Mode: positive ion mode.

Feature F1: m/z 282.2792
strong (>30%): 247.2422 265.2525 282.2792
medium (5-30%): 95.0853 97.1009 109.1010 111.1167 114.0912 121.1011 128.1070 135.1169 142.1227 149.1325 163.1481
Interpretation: A weak lead: FA 18:1 amide, C18H35NO, [M+H]+. Retention time: 132 s.
Fragment ions: 282.2792 = C18H36NO+ precursor; 265.2525 = C18H33O+ (NH3 lost); 247.2422 = C18H31+ (H2O + NH3 lost); 149.1325 = C11H17+; 142.1227 = C8H16NO+; 135.1169 = C10H15+; 128.1070 = C7H14NO+; 121.1011 = C9H13+; 114.0912 = C6H12NO+; 111.1167 = C8H15+; 109.1010 = C8H13+; 97.1009 = C7H13+; 95.0853 = C7H11+

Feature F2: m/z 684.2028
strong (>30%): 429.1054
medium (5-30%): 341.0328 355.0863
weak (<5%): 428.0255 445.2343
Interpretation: Likely siloxane background ion. A better scan would help confirm this. Retention time: 134 s.

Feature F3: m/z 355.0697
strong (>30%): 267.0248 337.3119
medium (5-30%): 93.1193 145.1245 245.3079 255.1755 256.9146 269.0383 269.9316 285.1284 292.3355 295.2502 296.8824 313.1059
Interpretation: Likely siloxane background ion. A better scan would help confirm this. Retention time: 138 s.

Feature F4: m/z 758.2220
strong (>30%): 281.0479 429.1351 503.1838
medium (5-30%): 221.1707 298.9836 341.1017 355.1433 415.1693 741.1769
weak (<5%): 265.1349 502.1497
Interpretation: Likely siloxane background ion. A better scan would help confirm this. Retention time: 144 s.

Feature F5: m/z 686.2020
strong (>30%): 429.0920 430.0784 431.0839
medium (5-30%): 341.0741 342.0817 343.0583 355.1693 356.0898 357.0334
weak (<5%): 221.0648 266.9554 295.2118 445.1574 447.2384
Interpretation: Likely siloxane background ion. A better scan would help confirm this. Retention time: 145 s.

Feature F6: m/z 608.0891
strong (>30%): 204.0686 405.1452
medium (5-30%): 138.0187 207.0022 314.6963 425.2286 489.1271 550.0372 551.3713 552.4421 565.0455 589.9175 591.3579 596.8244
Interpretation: Best ion formula, uncertain: C17H28N3O17P2+. A better scan would help confirm this. Retention time: 153 s.

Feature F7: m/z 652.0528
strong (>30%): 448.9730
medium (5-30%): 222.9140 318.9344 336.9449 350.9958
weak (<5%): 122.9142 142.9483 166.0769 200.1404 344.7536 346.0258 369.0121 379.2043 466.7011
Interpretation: Likely inorganic or metal-containing ion. Retention time: 155 s.

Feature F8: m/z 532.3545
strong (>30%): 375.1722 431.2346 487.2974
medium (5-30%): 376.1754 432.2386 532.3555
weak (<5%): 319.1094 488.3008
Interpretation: Mass differences fit C2H7N to 487.2974. Tentative formulas, best first: C31H51NO4P+ 0.24. Retention time: 161 s.

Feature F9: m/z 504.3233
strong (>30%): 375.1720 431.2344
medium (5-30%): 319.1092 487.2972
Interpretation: Best ion formula, uncertain: C29H47NO4P+. Retention time: 161 s.
Fragment ions: 487.2972 = C29H44O4P+ (NH3 lost); 431.2344 = C25H36O4P+ (C4H11N lost); 375.1720 = C21H28O4P+; 319.1092 = C17H20O4P+
Ranked candidates for C29H43O4P [M+NH4]+: CC(C)(C)c1cc2c(c(C(C)(C)C)c1)OP(=O)(O)Oc1c(cc(C(C)(C)C)cc1C(C)(C)C)C2: 47%; not listed: 53%

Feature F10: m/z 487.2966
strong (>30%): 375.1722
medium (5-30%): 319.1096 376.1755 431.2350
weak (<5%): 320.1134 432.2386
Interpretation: Tentatively CC(C)(C)c1cc2c(c(C(C)(C)C)c1)OP(=O)(O)Oc1c(cc(C(C)(C)C)cc1C(C)(C)C)C2 (C29H43O4P, [M+H]+). Class: Organic phosphoric acids and derivatives. Retention time: 162 s.
Fragment ions: 431.2350 = C25H36O4P+ (C4H8 lost); 375.1722 = C21H28O4P+; 319.1096 = C17H20O4P+
Ranked candidates for C29H43O4P [M+H]+: CC(C)(C)c1cc2c(c(C(C)(C)C)c1)OP(=O)(O)Oc1c(cc(C(C)(C)C)cc1C(C)(C)C)C2: 52%; CC(C)(C)c1ccc2c(C(C)(C)C)c1Cc1c(C(C)(C)C)ccc(c1C(C)(C)C)OP(=O)(O)O2: 4%; COP1(=O)Oc2c(cc(C(C)(C)C)cc2C(C)(C)C)-c2cc(C(C)(C)C)cc(C(C)(C)C)c2O1: 4%; CC(C)(C)c1cc2c(c(C(C)(C)C)c1)Cc1c(cc(C(C)(C)C)cc1C(C)(C)C)OP(=O)(O)O2: 4%; not listed: 36%

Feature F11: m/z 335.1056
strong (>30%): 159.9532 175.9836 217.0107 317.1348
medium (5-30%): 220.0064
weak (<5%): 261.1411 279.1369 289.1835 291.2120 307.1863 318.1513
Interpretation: Best ion formula, uncertain: C16H19N2O4S+. A better scan would help confirm this. Retention time: 165 s.

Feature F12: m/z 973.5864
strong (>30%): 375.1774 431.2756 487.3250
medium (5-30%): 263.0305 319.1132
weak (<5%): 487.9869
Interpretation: Best ion formula, uncertain: C58H87O8P2+. A better scan would help confirm this. Retention time: 169 s.

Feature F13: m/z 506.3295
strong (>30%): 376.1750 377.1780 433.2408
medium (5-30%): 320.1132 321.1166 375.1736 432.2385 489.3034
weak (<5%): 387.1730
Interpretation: Best ion formula, uncertain: C29H47NO4P+. What was isolated is the M+2 isotope of that ion. Retention time: 169 s.

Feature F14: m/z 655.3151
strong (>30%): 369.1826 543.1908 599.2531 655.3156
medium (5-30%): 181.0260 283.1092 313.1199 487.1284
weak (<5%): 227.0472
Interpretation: Mass differences fit C4H8 to 599.2531. Tentative formulas, best first: C33H53O9P2+ 0.30. Retention time: 171 s.

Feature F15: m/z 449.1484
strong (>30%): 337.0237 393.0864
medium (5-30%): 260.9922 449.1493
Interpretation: Best ion formula, uncertain: C19H31O8P2+. A better scan would help confirm this. Retention time: 172 s.
Fragment ions: 449.1493 = C19H31O8P2+ precursor; 393.0864 = C15H23O8P2+ (C4H8 lost); 337.0237 = C11H15O8P2+; 260.9922 = C5H11O8P2+
Ranked candidates for C19H30O8P2 [M+H]+: CC(C)(C)c1ccc(OP2(=O)OCC3(COP(=O)(O)OC3)CO2)c(C(C)(C)C)c1: 32%; not listed: 68%

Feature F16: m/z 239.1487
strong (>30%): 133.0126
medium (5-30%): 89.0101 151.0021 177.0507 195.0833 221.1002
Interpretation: The ion is C10H23O6+. A better scan would help confirm this. Some main peaks are unassigned, so the spectrum may be mixed. Retention time: 178 s.

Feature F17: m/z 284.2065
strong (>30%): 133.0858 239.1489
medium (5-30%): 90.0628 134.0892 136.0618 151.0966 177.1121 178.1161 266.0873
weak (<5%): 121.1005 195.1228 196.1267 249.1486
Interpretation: Mass differences fit C2H7N to 239.1489. Low-mass fragments fit 151.0966 C6H15O4+. Retention time: 180 s.

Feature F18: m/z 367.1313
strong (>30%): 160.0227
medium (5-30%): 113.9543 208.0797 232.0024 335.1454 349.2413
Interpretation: The ion is C17H23N2O5S+. A better scan would help confirm this. Retention time: 186 s.

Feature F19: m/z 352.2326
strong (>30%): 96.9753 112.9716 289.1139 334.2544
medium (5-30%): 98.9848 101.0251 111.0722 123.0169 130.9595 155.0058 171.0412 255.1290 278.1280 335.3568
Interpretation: The ion is C16H34NO7+. A better scan would help confirm this. Some main peaks are unassigned, so the spectrum may be mixed. Retention time: 189 s.

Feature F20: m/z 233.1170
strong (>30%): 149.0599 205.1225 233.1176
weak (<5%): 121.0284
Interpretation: [M+H-H2O]+ of C14H18O4; a weak lead is 5-(4-ethoxyphenyl)-3-methyl-5-oxopentanoic acid, CCOc1ccc(C(=O)CC(C)CC(=O)O)cc1 or something close to it. Class: Organooxygen compounds. Retention time: 191 s.
Fragment ions: 233.1176 = C14H17O3+ precursor; 205.1225 = C13H17O2+ (CO lost); 149.0599 = C9H9O2+ (C5H8O lost)
Ranked candidates for C14H18O4 [M+H-H2O]+: 5-(4-ethoxyphenyl)-3-methyl-5-oxopentanoic acid, CCOc1ccc(C(=O)CC(C)CC(=O)O)cc1: 29%; not listed: 71%

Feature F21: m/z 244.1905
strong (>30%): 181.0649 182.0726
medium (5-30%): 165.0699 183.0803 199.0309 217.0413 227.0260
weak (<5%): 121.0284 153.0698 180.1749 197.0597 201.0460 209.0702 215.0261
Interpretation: Best ion formula, uncertain: C13H26NO3+. A better scan would help confirm this. Some main peaks are unassigned, so the spectrum may be mixed. Retention time: 194 s.

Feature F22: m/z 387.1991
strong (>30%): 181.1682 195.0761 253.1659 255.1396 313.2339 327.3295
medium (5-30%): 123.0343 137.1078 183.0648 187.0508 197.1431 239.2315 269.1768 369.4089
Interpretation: Best ion formula, uncertain: C17H32NaO8+. A better scan would help confirm this. Retention time: 201 s.

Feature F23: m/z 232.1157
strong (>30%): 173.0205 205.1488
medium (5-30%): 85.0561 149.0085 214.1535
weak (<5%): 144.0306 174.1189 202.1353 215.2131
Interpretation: Best ion formula, uncertain: C8H19NNaO5+. This ion alone may not settle the call. Some main peaks are unassigned, so the spectrum may be mixed. Retention time: 202 s.

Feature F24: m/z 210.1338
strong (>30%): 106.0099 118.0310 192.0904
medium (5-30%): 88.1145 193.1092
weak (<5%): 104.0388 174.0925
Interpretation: Best ion formula, uncertain: C8H20NO5+. A better scan would help confirm this. Some main peaks are unassigned, so the spectrum may be mixed. Retention time: 204 s.

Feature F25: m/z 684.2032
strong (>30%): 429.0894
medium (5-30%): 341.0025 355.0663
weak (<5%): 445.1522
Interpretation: Likely siloxane background ion. A better scan would help confirm this. Retention time: 211 s.

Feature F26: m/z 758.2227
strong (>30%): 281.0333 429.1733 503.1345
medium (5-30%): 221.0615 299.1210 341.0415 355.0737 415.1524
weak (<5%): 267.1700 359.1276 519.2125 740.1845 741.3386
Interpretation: Likely siloxane background ion. A better scan would help confirm this. Retention time: 213 s.

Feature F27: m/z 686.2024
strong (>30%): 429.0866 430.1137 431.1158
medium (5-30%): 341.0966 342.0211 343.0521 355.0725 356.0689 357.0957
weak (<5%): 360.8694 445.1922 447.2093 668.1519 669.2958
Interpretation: Likely siloxane background ion. A better scan would help confirm this. Retention time: 216 s.

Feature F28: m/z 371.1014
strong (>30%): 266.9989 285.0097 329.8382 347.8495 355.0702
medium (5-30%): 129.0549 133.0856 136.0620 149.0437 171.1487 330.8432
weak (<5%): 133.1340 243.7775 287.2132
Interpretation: Likely siloxane background ion. Retention time: 219 s.

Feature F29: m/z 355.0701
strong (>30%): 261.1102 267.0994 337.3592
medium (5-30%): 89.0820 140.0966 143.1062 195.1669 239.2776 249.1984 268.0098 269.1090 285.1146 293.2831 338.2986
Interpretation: Likely siloxane background ion. A better scan would help confirm this. Retention time: 221 s.

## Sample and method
Organism: Homo sapiens
Mass spectrometer: LTQ Orbitrap Velos
Time: 12 hours
Method: lipidomics, positive mode
Material: Calu-3 2B4 cells
Treatment: MERS-CoV delta16 mutant infection
Title: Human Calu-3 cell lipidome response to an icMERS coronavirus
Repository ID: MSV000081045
